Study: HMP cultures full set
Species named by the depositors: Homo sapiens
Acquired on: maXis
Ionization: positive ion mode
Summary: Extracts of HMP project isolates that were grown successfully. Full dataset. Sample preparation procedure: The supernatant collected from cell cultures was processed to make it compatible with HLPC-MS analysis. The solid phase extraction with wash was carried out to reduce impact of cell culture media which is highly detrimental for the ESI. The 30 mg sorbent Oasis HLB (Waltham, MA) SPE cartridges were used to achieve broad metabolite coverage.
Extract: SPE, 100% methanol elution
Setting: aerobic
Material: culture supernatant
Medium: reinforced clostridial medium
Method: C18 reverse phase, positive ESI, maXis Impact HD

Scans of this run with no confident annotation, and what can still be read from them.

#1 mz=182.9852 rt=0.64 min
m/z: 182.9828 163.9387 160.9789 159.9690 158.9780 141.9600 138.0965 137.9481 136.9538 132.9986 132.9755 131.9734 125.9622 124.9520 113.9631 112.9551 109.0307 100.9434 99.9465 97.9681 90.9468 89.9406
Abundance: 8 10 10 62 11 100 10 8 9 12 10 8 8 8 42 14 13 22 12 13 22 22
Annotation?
Reads as inorganic or metal-containing ion. A better scan would help confirm this.

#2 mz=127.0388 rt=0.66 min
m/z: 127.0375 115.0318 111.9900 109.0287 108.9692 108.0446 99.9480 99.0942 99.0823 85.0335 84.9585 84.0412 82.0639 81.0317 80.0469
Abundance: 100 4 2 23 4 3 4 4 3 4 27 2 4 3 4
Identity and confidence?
Composition C6H7O3+; not identified further.

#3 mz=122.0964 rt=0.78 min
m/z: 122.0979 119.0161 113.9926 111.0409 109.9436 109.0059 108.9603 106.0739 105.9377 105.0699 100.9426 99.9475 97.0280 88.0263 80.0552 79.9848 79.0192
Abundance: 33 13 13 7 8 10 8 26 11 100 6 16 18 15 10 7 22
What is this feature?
Composition C8H12N+; not identified further.

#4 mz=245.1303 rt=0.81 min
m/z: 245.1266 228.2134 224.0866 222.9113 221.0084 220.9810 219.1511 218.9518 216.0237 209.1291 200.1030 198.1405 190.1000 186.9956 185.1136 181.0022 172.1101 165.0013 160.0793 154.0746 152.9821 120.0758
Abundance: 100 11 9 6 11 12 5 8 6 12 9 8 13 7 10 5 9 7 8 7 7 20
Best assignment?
Composition C14H17N2O2+; not identified further. A better scan would help confirm this.

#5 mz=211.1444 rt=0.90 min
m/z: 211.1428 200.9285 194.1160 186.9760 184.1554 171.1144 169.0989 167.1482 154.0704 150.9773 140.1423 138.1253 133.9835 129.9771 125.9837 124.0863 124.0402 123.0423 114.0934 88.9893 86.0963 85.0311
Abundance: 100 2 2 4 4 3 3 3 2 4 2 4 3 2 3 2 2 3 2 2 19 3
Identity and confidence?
C11H19N2O2+; most likely C11H18N2O2 as [M+H]+. No structure assigned.

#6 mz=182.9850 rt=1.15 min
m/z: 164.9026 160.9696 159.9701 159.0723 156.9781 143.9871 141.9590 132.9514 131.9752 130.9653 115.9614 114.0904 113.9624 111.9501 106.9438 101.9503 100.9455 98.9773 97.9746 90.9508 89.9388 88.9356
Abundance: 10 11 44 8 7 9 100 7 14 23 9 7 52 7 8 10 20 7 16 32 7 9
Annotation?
Reads as inorganic or metal-containing ion. A better scan would help confirm this.

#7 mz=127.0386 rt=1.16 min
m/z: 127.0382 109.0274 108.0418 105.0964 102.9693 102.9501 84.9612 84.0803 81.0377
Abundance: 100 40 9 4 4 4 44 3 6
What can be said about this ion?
Composition C6H7O3+; not identified further.

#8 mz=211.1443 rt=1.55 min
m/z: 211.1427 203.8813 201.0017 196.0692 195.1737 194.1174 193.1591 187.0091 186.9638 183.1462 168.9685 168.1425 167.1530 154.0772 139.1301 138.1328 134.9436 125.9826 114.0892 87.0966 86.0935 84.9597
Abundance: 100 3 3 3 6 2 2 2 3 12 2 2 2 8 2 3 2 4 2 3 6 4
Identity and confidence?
Tentative composition C11H19N2O2+.

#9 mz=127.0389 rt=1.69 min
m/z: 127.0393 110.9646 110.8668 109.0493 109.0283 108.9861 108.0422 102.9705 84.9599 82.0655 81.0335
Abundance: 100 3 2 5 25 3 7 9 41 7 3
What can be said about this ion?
Composition C6H7O3+; not identified further.

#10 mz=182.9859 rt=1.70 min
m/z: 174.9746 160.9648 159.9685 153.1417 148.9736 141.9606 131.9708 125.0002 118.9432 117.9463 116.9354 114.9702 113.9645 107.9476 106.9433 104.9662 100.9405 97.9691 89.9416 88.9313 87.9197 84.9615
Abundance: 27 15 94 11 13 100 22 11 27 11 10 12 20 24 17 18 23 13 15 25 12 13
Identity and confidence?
Reads as inorganic or metal-containing ion. A better scan would help confirm this.

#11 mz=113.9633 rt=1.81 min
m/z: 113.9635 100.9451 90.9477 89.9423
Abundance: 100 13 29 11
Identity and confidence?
Likely iron adduct ion: FeC2H4NO+. A better scan would help confirm this.

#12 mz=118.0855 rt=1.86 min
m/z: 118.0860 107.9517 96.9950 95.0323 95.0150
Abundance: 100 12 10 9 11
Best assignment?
Tentative composition C5H12NO2+. A better scan would help confirm this.

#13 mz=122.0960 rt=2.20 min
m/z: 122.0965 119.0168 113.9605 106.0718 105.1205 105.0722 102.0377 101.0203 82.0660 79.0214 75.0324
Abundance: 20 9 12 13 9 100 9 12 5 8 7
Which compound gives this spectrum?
Composition C8H12N+; not identified further. A better scan would help confirm this.

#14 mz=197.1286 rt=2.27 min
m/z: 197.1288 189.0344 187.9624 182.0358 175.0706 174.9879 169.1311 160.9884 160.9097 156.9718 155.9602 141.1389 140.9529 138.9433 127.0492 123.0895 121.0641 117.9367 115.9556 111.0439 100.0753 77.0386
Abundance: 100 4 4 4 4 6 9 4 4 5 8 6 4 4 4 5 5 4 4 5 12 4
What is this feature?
C10H17N2O2+; most likely C10H16N2O2 as [M+H]+. No structure assigned.

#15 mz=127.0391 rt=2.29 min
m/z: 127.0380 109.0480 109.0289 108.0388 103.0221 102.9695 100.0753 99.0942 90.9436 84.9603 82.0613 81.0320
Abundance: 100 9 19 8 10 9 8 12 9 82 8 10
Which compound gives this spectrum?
Composition C6H7O3+; not identified further.

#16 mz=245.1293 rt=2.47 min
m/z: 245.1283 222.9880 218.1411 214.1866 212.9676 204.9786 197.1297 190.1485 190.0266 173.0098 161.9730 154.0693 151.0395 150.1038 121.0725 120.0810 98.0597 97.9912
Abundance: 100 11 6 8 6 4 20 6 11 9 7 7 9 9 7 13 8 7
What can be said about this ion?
Tentative composition C14H17N2O2+. A better scan would help confirm this.

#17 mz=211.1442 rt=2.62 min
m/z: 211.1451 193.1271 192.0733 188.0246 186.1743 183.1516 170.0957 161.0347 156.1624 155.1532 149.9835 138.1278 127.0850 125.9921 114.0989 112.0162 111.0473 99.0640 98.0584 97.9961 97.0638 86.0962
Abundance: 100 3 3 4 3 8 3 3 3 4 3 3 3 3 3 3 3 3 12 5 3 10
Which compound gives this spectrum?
Composition C11H19N2O2+; not identified further.

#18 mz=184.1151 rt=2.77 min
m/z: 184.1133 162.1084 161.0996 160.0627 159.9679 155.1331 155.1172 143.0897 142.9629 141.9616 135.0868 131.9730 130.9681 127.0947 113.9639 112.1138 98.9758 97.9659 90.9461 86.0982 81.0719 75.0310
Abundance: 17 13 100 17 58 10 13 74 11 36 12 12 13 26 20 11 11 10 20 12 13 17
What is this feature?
Tentative composition C10H18NS+. A better scan would help confirm this. Much of the strong signal is not assigned to this ion.

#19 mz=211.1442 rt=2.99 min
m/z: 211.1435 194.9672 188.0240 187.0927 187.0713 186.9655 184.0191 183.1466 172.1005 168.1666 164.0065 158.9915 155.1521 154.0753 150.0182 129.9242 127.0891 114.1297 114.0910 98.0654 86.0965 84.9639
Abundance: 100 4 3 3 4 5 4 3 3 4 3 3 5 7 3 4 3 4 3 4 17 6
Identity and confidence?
C11H19N2O2+; most likely C11H18N2O2 as [M+H]+. No structure assigned.

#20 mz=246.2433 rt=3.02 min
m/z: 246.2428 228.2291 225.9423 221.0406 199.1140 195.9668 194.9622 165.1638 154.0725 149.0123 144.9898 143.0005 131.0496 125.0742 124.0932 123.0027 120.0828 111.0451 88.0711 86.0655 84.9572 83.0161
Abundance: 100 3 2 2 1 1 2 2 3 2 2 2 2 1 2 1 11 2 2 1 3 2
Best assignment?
Tentative composition C14H32NO2+.

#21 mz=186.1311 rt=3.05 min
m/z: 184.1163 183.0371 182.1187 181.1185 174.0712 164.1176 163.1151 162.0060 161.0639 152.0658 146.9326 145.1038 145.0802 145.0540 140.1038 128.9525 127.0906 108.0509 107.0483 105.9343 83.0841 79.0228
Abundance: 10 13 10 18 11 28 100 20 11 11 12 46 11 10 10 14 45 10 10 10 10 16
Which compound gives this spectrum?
Low-mass fragments fit 83.0841 C6H11+.

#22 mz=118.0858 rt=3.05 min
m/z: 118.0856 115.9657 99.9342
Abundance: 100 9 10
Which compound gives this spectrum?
Tentative composition C5H12NO2+. A better scan would help confirm this.
